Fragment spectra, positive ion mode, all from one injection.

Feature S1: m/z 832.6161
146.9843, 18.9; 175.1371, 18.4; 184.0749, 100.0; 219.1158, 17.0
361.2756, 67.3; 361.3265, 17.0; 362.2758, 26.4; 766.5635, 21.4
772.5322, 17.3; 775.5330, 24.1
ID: Unknown. RT 118 s.

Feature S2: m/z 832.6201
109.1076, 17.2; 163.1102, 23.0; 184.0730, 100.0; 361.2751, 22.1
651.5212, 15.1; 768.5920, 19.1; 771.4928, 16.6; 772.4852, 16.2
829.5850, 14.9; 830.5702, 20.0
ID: Tentative composition C49H87NO7P+. This spectrum alone may not be enough to confirm it. RT 157 s.

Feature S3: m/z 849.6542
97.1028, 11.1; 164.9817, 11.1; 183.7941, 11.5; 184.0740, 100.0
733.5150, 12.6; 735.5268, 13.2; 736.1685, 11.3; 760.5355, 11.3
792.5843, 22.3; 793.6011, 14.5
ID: Tentatively the lipid PC O-42:6 (C50H90NO7P, [M+H]+). The selected precursor is its M+1 isotope peak. (p = 0.52). RT 132 s.

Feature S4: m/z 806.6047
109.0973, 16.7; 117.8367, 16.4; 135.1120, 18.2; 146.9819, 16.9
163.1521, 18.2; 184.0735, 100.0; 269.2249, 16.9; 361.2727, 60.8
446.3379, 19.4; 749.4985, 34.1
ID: Tentative composition C47H85NO7P+. RT 100 s.

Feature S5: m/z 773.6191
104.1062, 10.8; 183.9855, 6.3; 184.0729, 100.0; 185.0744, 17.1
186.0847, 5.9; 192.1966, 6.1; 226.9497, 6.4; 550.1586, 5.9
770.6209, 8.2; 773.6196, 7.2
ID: Likely the lipid SM 38:2;O3 (C43H85N2O7P, [M+H]+). (p = 0.74). RT 247 s.
Fragment ions: 104.1062 C5H14NO+

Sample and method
Mass spectrometer: maXis
Sample: run type: blank; method: C18 reversed-phase, positive ESI, maXis qTOF
Title: Cross Sectional CF Sputum Samples
Tags: cystic fibrosis, sputum
